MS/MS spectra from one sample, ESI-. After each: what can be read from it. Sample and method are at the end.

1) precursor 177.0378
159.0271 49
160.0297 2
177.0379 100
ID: Likely salt cluster ion: C4H10O6Na-. This scan alone may not settle the call.

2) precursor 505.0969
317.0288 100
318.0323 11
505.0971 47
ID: Ion C23H21O13-, likely [M-H]- of C23H22O13; structure open.
Annotated peaks: m/z 505.0971 precursor; m/z 317.0288 C15H9O8- (loss of C8H12O5)
Ranked candidates for C23H22O13 [M-H]-: CC(=O)OC1C(C)OC(Oc2c(-c3cc(O)c(O)c(O)c3)oc3cc(O)cc(O)c3c2=O)C(O)C1O: 10%; CC(=O)OC1C(O)C(C)OC(Oc2c(-c3cc(O)c(O)c(O)c3)oc3cc(O)cc(O)c3c2=O)C1O: 3%; other: 87%

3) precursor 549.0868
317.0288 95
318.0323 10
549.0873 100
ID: Best ion formula, uncertain: C24H21O15-. Likely class: Flavonoids.
Annotated peaks: m/z 549.0873 precursor; m/z 317.0288 C15H9O8-
Ranked candidates for C24H22O15 [M-H]-: CC1OC(Oc2c(-c3cc(O)c(O)c(O)c3)oc3cc(O)cc(O)c3c2=O)C(O)C(O)C1OC(=O)CC(=O)O: 22%; other: 78%

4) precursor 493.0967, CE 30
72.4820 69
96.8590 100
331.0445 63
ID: The ion is C22H21O13-. This ion alone may not settle the call. Much of the strong signal is not assigned to this ion.

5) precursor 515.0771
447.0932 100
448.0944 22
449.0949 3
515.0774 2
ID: Best ion formula, uncertain: C22H20NaO13-. This ion alone may not settle the call.

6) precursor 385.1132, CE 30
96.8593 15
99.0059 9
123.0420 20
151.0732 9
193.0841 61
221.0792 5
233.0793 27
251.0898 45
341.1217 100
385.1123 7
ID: Precursor loses CO2 to 341.1217. Ranked ion formulas (unconfirmed): C18H17N4O6- 0.19.

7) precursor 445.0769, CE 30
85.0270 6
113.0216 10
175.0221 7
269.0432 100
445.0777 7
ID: Ion C21H17O11-, likely [M-H]- of C21H18O11; structure open. Likely class: Flavonoids.
Annotated peaks: m/z 445.0777 precursor; m/z 269.0432 C15H9O5- (loss of C6H8O6); m/z 175.0221 C6H7O6-
Ranked candidates for C21H18O11 [M-H]-: baicalin, O=C(O)C1OC(Oc2cc3oc(-c4ccccc4)cc(=O)c3c(O)c2O)C(O)C(O)C1O: 15%; apigenin-7-O-glucuronide, O=C(O)C1OC(Oc2cc(O)c3c(=O)cc(-c4ccc(O)cc4)oc3c2)C(O)C(O)C1O: 8%; O=C(O)C1OC(Oc2ccc(-c3coc4cc(O)cc(O)c4c3=O)cc2)C(O)C(O)C1O: 7%; O=C(O)C1OC(Oc2cc(O)c3c(=O)c(-c4ccc(O)cc4)coc3c2)C(O)C(O)C1O: 3%; other: 67%

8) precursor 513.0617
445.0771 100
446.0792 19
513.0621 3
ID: Best ion formula, uncertain: C22H18NaO13-. This ion alone may not settle the call.

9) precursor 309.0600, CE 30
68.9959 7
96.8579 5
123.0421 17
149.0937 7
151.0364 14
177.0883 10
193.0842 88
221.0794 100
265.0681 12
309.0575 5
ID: Best ion formula, uncertain: C14H13O8-.
Annotated peaks: m/z 309.0575 precursor; m/z 265.0681 C13H13O6- (loss of CO2); m/z 221.0794 C12H13O4- (loss of C2O4); m/z 193.0842 C11H13O3- (loss of C3O5)

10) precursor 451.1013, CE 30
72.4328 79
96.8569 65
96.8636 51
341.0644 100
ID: Ion C24H19O9-, likely [M-H]- of C24H20O9; structure open. Much of the strong signal is not assigned to this ion.

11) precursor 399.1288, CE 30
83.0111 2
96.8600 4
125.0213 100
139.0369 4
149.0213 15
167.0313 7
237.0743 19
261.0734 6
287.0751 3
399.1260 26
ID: Ion C18H23O10-, likely [M-H]- of C18H24O10; structure open. Much of the strong signal is not assigned to this ion.

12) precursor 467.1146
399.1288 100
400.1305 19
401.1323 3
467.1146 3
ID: Best ion formula, uncertain: C19H24NaO12-. This ion alone may not settle the call.

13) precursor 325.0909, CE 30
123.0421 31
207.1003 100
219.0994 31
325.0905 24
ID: Best ion formula, uncertain: C15H17O8-.
Annotated peaks: m/z 325.0905 precursor; m/z 219.0994 C13H15O3- (loss of C2H2O5); m/z 207.1003 C12H15O3- (loss of C3H2O5)

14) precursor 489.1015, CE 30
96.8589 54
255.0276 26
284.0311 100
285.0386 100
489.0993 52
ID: [M-H]- of C23H22O12; a weak lead is kaempferol-O-acetylhexoside, CC(=O)OCC1OC(Oc2c(-c3ccc(O)cc3)oc3cc(O)cc(O)c3c2=O)C(O)C(O)C1O or something close to it. Likely class: Flavonoids.
Annotated peaks: m/z 489.0993 precursor; m/z 285.0386 C15H9O6-; m/z 284.0311 C15H8O6-•
Ranked candidates for C23H22O12 [M-H]-: kaempferol-O-acetylhexoside, CC(=O)OCC1OC(Oc2c(-c3ccc(O)cc3)oc3cc(O)cc(O)c3c2=O)C(O)C(O)C1O: 12%; 2''-acetylastragalin, CC(=O)OC1C(Oc2c(-c3ccc(O)cc3)oc3cc(O)cc(O)c3c2=O)OC(CO)C(O)C1O: 4%; other: 84%

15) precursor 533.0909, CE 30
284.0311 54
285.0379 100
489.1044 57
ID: [M-H]- of C24H22O14; a weak lead is UNII-Y21Y84KXUM, O=C(O)CC(=O)OCC1OC(Oc2c(-c3ccc(O)cc3)oc3cc(O)cc(O)c3c2=O)C(O)C(O)C1O or something close to it. Likely class: Flavonoids.
Annotated peaks: m/z 285.0379 C15H9O6-; m/z 284.0311 C15H8O6-•
Ranked candidates for C24H22O14 [M-H]-: UNII-Y21Y84KXUM, O=C(O)CC(=O)OCC1OC(Oc2c(-c3ccc(O)cc3)oc3cc(O)cc(O)c3c2=O)C(O)C(O)C1O: 35%; O=C(O)CC(=O)OC1C(CO)OC(Oc2c(-c3ccc(O)cc3)oc3cc(O)cc(O)c3c2=O)C(O)C1O: 8%; O=C(O)CC(=O)OC1C(O)C(CO)OC(Oc2c(-c3ccc(O)cc3)oc3cc(O)cc(O)c3c2=O)C1O: 7%; other: 50%

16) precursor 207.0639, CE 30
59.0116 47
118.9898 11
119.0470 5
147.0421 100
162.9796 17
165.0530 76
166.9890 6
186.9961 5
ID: Precursor loses C2H2O to 165.0530, C2H4O2 to 147.0421.

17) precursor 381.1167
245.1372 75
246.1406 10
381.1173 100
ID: Best ion formula, uncertain: C18H21O9-. This ion alone may not settle the call.

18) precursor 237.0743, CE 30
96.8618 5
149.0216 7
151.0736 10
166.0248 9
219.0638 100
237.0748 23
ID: Precursor loses C3H2O3 to 151.0736. Ranked ion formulas (unconfirmed): C12H13O5- 0.87. The first would be C12H14O5 as [M-H]-.

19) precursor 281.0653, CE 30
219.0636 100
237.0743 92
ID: Ion C13H13O7-, likely [M-H]- of C13H14O7; structure open. This scan alone may not settle the call.
Annotated peaks: m/z 237.0743 C12H13O5- (loss of CO2); m/z 219.0636 C12H11O4- (loss of CH2O3)

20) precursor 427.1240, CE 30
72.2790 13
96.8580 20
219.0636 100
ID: Ion C19H23O11-, likely [M+HCOO]- of C18H22O9; structure open. This scan alone may not settle the call.
Annotated peaks: m/z 219.0636 C12H11O4-
Ranked candidates for C18H22O9 [M+HCOO]-: CCCc1cc(=O)c2c(O)cc(OC3OC(CO)C(O)C(O)C3O)cc2o1: 10%; Urachromone A, CC(C)c1cc(=O)c2c(O)cc(OC3OC(CO)C(O)C(O)C3O)cc2o1: 7%; other: 83%

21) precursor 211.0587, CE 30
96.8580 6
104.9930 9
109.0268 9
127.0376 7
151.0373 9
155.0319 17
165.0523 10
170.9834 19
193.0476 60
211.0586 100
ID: Precursor loses H2O to 193.0476, CH2O2 to 165.0523, C2H4O2 to 151.0373.

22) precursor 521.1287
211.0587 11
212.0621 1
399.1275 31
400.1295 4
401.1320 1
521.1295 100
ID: Not annotated.

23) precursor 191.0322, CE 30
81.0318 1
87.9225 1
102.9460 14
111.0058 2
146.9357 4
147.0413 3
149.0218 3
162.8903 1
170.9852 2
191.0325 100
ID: Likely inorganic or metal-containing ion.

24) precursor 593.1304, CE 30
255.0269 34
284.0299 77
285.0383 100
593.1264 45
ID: [M-H]- of C30H26O13; probably Tiliroside, O=C(C=Cc1ccc(O)cc1)OCC1OC(Oc2c(-c3ccc(O)cc3)oc3cc(O)cc(O)c3c2=O)C(O)C(O)C1O or a near isomer. Likely class: Flavonoids.
Annotated peaks: m/z 593.1264 precursor; m/z 285.0383 C15H9O6-; m/z 284.0299 C15H8O6-•
Ranked candidates for C30H26O13 [M-H]-: Tiliroside, O=C(C=Cc1ccc(O)cc1)OCC1OC(Oc2c(-c3ccc(O)cc3)oc3cc(O)cc(O)c3c2=O)C(O)C(O)C1O: 11%; O=C(C=Cc1ccc(O)cc1)OC1C(CO)OC(Oc2cc3c(=O)cc(-c4ccc(O)c(O)c4)oc3cc2O)C(O)C1O: 4%; O=C(C=Cc1ccc(O)cc1)Oc1cc(O)cc2oc(-c3ccc(O)cc3)c(OC3OC(CO)C(O)C(O)C3O)c(=O)c12: 4%; O=C(C=Cc1ccc(O)cc1)Oc1ccc(-c2oc3cc(O)cc(O)c3c(=O)c2OC2OC(CO)C(O)C(O)C2O)cc1: 4%; O=C(C=Cc1ccc(O)cc1)C(O)C1OC(Oc2c(-c3ccc(O)cc3)oc3cc(O)cc(O)c3c2=O)C(O)C(O)C1O: 4%; other: 73%

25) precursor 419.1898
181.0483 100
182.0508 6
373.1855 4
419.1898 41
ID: Best ion formula, uncertain: C19H31O10-.
Annotated peaks: m/z 419.1898 precursor; m/z 373.1855 C18H29O8- (loss of CH2O2); m/z 181.0483 C9H9O4-

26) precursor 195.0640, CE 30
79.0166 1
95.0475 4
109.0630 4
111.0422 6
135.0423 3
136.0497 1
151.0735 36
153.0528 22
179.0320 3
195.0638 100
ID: Precursor loses C2H2O to 153.0528, CO2 to 151.0735, C3H2O3 to 109.0630.

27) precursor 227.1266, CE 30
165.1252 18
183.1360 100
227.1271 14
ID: Tentatively the lipid FA 12:2;O2 (C12H20O4, [M-H]-).
Annotated peaks: m/z 227.1271 precursor; m/z 183.1360 C11H19O2- (loss of CO2)

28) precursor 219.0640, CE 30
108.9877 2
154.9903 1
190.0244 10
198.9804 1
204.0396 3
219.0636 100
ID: Ion C12H11O4-, likely [M-H]- of C12H12O4; structure open. This scan alone may not settle the call.
Annotated peaks: m/z 219.0636 precursor; m/z 204.0396 C11H8O4-•; m/z 190.0244 C10H6O4-•

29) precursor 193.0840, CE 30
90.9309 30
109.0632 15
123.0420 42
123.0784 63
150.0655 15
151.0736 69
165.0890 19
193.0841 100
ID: Precursor loses CO to 165.0890, C2H2O to 151.0736.

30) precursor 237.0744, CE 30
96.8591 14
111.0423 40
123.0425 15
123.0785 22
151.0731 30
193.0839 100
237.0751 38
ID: Best ion formula, uncertain: C12H13O5-. This ion alone may not settle the call.
